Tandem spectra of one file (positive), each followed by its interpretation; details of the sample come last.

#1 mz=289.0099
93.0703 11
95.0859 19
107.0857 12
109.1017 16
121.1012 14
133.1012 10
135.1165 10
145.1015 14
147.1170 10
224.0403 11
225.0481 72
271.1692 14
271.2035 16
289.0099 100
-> By mass alone: 93.0703 C7H9+. Formula: undetermined. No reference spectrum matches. Observed at 599 s.

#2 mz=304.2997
91.0547 46 C7H7+
212.2372 27 C14H30N+
304.2997 100 C21H38N+ precursor
-> Benzododecinium, CCCCCCCCCCCC[N+](C)(C)Cc1ccccc1 or a close isomer (C21H38N, [M]+). Class: Benzene and substituted derivatives. Observed at 602 s.
Possible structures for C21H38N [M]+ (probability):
Benzododecinium, CCCCCCCCCCCC[N+](C)(C)Cc1ccccc1: 0.97
other: 0.03

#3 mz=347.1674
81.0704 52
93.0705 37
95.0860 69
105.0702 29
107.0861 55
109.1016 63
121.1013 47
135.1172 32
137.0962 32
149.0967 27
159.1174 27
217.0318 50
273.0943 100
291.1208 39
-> By mass alone: 159.1174 C12H15+, 149.0967 C10H13O+, 137.0962 C9H13O+, 135.1172 C10H15+, 121.1013 C9H13+, 109.1016 C8H13+, 107.0861 C8H11+, 105.0702 C8H9+, 95.0860 C7H11+, 93.0705 C7H9+, 81.0704 C6H9+. Formula candidates: C20H27O3S+ (score 0.36, explains 96%); C14H28NaO8+ (score 0.14, explains 96%). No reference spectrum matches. Observed at 603 s.

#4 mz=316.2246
81.0704 8 C6H9+
93.0703 9 C7H9+
95.0860 11 C7H11+
107.0859 10 C8H11+
121.1014 15 C9H13+
135.1170 10 C10H15+
161.1324 7 C12H17+
217.1953 7 C16H25+
253.1949 14
263.2005 33 C17H27O2+
267.1953 8
281.2121 7
299.2230 49 C18H30NNaO+•
316.2252 100 C18H31NNaO2+ precursor
-> A weak lead: FA 18:3;O amide, C18H31NO2, [M+Na]+. This ion alone may not settle the call. Observed at 600 s.

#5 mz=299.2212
81.0704 37 C6H9+
83.0861 22 C6H11+
95.0860 39 C7H11+
97.1016 20 C7H13+
107.0858 16 C8H11+
109.1016 23 C8H13+
121.1015 23 C9H13+
132.0479 100
186.2217 35
187.2253 46
253.1949 27
263.2006 25 C17H27O2+
282.2787 19
299.2205 27 C17H31O4+ precursor
-> Ion formula probably C17H31O4+. Observed at 601 s.

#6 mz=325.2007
111.0443 5 C6H7O2+
115.0392 3
153.0546 9 C8H9O3+
163.1115 2
181.0494 5 C9H9O4+
181.1221 3
191.1064 5 C12H15O2+
209.1171 100 C12H17O3+
219.1014 3
237.1119 88 C13H17O4+
251.1276 3
269.1381 17 C14H21O5+
293.1743 7
325.2007 4 C18H29O5+ precursor
-> C18H29O5+; most likely C18H28O5 as [M+H]+. No structure assigned. Observed at 604 s.

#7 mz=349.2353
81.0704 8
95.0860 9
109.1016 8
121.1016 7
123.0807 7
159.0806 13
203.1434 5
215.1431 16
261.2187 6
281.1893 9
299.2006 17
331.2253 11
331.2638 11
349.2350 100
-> Mass differences fit H2O to 331.2253. By mass alone: 123.0807 C8H11O+, 121.1016 C9H13+, 109.1016 C8H13+, 95.0860 C7H11+, 81.0704 C6H9+. Formula: undetermined. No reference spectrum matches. Observed at 599 s.

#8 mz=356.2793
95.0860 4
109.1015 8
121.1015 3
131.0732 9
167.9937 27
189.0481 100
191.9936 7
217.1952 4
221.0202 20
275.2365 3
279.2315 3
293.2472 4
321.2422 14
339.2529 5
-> Ion formula probably C20H38NO4+. Much of the strong signal is not assigned to this ion. Observed at 599 s.

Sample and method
Source given for the study: environmental samples
MS platform: Q Exactive
Preparation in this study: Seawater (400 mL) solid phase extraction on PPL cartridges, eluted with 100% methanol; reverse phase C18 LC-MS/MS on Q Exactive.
Method: C18 reverse phase, Q Exactive
Depth (m): 10
Extract: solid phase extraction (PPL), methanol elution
Setting: reef
Material: seawater dissolved organic matter
Dataset: DOM samples from Aruba 2019
